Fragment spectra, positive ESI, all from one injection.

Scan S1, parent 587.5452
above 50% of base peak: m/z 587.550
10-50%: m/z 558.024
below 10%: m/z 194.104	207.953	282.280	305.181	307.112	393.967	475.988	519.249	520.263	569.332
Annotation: Composition C36H72N2NaO2+; not identified further. This ion alone may not settle the call. Retention 6.7 min.

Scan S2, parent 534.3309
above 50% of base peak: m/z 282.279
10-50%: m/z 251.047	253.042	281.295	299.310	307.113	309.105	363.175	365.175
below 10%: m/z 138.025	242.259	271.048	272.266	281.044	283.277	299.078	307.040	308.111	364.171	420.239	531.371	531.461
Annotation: Composition C30H49NO5P+; not identified further. A better scan would help confirm this. Retention 6.8 min.

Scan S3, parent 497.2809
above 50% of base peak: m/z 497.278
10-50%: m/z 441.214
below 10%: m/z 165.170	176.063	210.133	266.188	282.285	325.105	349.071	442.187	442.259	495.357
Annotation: Composition C28H43NaO4P+; not identified further. This ion alone may not settle the call. Retention 6.7 min.

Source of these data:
Source: Staphylococcus aureus
Acquired on: impact
Time: 1.50 h
Strain: D592
Medium: RPMI + 10% LB
Method: positive polarity, MS2
Data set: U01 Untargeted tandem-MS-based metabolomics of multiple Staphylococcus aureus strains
Keywords: staphylococcus aureus, Tandem-MS, MS/MS, Untargeted
